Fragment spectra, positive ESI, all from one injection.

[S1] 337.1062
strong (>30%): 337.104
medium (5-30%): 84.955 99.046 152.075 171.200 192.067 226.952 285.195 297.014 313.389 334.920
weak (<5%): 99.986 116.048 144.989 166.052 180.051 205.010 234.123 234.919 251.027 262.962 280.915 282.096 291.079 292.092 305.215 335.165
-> Ion formula C18H18NaO5+; adduct and structure open. This ion alone may not settle the call. Retention 116 s.

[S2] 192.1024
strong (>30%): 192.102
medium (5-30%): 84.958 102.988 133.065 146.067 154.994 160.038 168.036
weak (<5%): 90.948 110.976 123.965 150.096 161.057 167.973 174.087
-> Ion formula probably C11H14NO2+. Retention 122 s.

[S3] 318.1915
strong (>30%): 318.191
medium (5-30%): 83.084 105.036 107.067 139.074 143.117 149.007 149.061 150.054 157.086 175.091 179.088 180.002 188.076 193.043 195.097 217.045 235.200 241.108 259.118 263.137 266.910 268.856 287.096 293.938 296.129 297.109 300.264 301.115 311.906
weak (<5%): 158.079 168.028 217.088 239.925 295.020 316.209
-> Ion formula probably C15H28NO6+. A better scan would help confirm this. Retention 126 s.

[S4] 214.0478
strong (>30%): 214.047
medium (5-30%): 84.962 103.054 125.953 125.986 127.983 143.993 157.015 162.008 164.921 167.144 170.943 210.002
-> Ion formula C10H9NNaO3+; adduct and structure open. This ion alone may not settle the call. Retention 128 s.

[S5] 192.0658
strong (>30%): 146.059 [C9H8NO+ (CH2O2 lost)] 174.055 [C10H8NO2+ (H2O lost)]
medium (5-30%): 128.049 [C9H6N+ (CH2O2 + H2O lost)] 147.062 192.065 [precursor]
weak (<5%): 129.050 175.058
-> Likely (2-oxo-2,3-dihydro-1H-indol-3-yl)acetic acid, O=C(O)CC1C(O)=Nc2ccccc21 (C10H9NO3, [M+H]+). Likely class: Indoles and derivatives. Retention 129 s.
Possible structures for C10H9NO3 [M+H]+ (probability): (2-oxo-2,3-dihydro-1H-indol-3-yl)acetic acid, O=C(O)CC1C(O)=Nc2ccccc21: 0.78; 4-hydroxy-1,2-dihydroquinoline-2-carboxylic acid, O=C(O)C1C=C(O)c2ccccc2N1: 0.03; none of these: 0.19

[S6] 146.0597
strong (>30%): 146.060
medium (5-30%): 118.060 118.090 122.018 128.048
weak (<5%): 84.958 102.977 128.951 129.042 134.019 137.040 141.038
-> Ion formula C9H8NO+; adduct and structure open. A better scan would help confirm this. Retention 130 s.

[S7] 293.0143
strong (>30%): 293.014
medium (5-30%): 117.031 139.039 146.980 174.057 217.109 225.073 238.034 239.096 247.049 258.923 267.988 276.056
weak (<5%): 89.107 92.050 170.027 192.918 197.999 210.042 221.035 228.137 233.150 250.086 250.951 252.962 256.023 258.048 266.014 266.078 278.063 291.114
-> Ion formula probably C9H10N4NaO2S2+. A better scan would help confirm this. Retention 131 s.

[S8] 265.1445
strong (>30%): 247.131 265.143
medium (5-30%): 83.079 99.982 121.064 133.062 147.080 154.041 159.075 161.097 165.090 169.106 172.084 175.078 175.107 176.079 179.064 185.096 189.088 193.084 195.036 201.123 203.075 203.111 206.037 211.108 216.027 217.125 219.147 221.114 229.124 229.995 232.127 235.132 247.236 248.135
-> C15H21O4+; most likely C15H20O4 as [M+H]+. No structure assigned. Some main peaks are unassigned, so the spectrum may be mixed. Retention 135 s.

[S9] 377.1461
strong (>30%): 377.146 [precursor]
medium (5-30%): 105.022 116.069 120.081 [C8H10N+] 153.108 155.070 [C8H11O3+] 159.088 [C5H11N4O2+] 160.042 172.085 173.129 185.958 186.055 [C11H8NO2+ (C6H13N3O4 lost)] 191.083 [C10H11N2O2+ (C7H10N2O4 lost)] 197.085 243.043 243.087 244.096 [C14H14NO3+ (C3H7N3O3 lost)] 262.119 [C13H16N3O3+ (C4H5NO3 lost)] 264.013 264.079 [C15H10N3O2+ (C2H11NO4 lost)] 283.007 285.088 [C15H13N2O4+ (C2H8N2O2 lost)] 301.998 302.082 311.067 321.140 331.073 331.167 335.168 351.136 359.152
weak (<5%): 215.068 [C8H11N2O5+ (C9H10N2O lost)] 216.073 217.114 313.207 337.100
-> [M+H]+ of C17H20N4O6; best candidate, uncertain: Riboflavin, Cc1cc2nc3c(=O)[nH]c(=O)nc-3n(CC(O)C(O)C(O)CO)c2cc1C. Likely class: Pteridines and derivatives. Retention 137 s.
Possible structures for C17H20N4O6 [M+H]+ (probability): Riboflavin, Cc1cc2nc3c(=O)[nH]c(=O)nc-3n(CC(O)C(O)C(O)CO)c2cc1C: 0.58; Cc1ccc2c(nc3c(=O)[nH]c(=O)nc-3n2CC(O)C(O)C(O)CO)c1C: 0.09; none of these: 0.33

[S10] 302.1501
strong (>30%): 116.070 [C5H10NO2+ (C11H10N2O lost)] 159.091 [C10H11N2+ (C6H9NO3 lost)] 285.122 [C16H17N2O3+ (NH3 lost)] 302.147 [precursor]
medium (5-30%): 111.115 132.080 [C9H10N+ (C7H10N2O3 lost)] 160.100 170.060 [C11H8NO+ (C5H12N2O2 lost)] 171.074 208.040 218.978 260.748 286.126
weak (<5%): 114.054 [C5H8NO2+ (C11H12N2O lost)] 128.112 129.065 130.061 [C4H8N3O2+ (C12H12O lost)] 133.081 144.079 145.085 154.944 157.136 160.048 170.993 171.044 [C11H7O2+ (C5H13N3O lost)] 179.144 207.020 219.014 228.902 229.090 233.068 249.003 254.960 270.164 293.998 297.173
-> [M+H]+ of C16H19N3O3; probably trp-pro, NC(Cc1c[nH]c2ccccc12)C(=O)N1CCCC1C(=O)O or a near isomer. Retention 138 s.
Possible structures for C16H19N3O3 [M+H]+ (probability): trp-pro, NC(Cc1c[nH]c2ccccc12)C(=O)N1CCCC1C(=O)O: 0.86; none of these: 0.14

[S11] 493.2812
strong (>30%): 493.282 [precursor]
medium (5-30%): 155.118 [C8H15N2O+] 251.070 [C16H11O3+] 265.088
weak (<5%): 98.096 [C6H12N+] 112.109 119.049 [C8H7O+] 120.053 130.062 [C4H8N3O2+] 145.028 [C9H5O2+] 146.037 167.086 [C13H11+] 206.070 [C13H8N3+] 212.172 214.193 219.087 [C10H11N4O2+] 223.074 [C15H11O2+] 229.201 [C11H25N4O+] 237.092 [C16H13O2+] 240.170 [C12H22N3O2+] 252.071 253.080 266.091 269.084 [C17H9N4+] 291.076 [C17H11N2O3+] 318.216 [C18H28N3O2+ (C10H9NO2 lost)] 322.144 [C20H20NO3+ (C8H17N3O lost)] 393.216 [C24H29N2O3+ (C4H8N2O lost)] 419.197 [C25H27N2O4+ (C3H10N2 lost)] 422.220 450.236 [C26H32N3O4+ (C2H5N lost)] 463.209 464.261 465.260 476.203 476.256 [C28H34N3O4+ (NH3 lost)]
-> [M+H]+ of C28H36N4O4; a weak lead is O=C1CC2NCCCNCCCCN(CCCN1)C(=O)C1c3c(cccc32)OC1c1ccc(O)cc1 or something close to it. Retention 146 s.
Possible structures for C28H36N4O4 [M+H]+ (probability): O=C1C2c3cc(ccc3OC2c2ccc(O)cc2)C2CC(O)=NCCCN1CCCCNCCCN2: 0.27; O=C1CC2NCCCNCCCCN(CCCN1)C(=O)C=Cc1ccc(O)c(c1)Oc1ccc2cc1: 0.15; O=C1CC2NCCCNCCCCN(CCCN1)C(=O)C1c3c(cccc32)OC1c1ccc(O)cc1: 0.14; none of these: 0.44

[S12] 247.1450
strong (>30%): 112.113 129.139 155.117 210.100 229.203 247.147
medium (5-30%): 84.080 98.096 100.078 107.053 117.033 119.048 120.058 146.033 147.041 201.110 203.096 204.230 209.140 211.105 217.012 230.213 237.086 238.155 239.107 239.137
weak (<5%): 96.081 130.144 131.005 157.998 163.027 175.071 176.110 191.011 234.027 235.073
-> Ion formula probably C14H19N2O2+. A better scan would help confirm this. Retention 147 s.

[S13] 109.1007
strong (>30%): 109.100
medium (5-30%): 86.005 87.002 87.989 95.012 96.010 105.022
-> Ion formula probably C8H13+. A better scan would help confirm this. Retention 149 s.

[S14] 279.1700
strong (>30%): 120.078
medium (5-30%): 85.024 86.094 116.996 121.083 132.106 148.006 154.022 156.029 180.032 186.040 195.100 [C11H15O3+ (C4H8N2 lost)] 205.032 209.080 225.060 233.148 233.169 233.963 234.163 239.026 241.017 266.181 279.172 [precursor]
weak (<5%): 82.942 112.989 166.083 182.126 231.930 238.942
-> C15H23N2O3+; most likely C15H22N2O3 as [M+H]+. No structure assigned. Likely class: Carboxylic acids and derivatives. Retention 150 s.

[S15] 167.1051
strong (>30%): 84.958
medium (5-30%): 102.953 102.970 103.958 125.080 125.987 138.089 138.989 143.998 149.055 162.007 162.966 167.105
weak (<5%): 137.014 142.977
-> Likely inorganic or metal-containing ion. A better scan would help confirm this. Retention 151 s.

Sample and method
Organism or sample type: Homo sapiens
MS platform: impact
Material: feces
Extract: ethanol-water (9:1)
Clinical group: healthy
Time: day 12
Method: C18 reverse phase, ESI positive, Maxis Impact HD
Title: Malawi Legume Study
Accession: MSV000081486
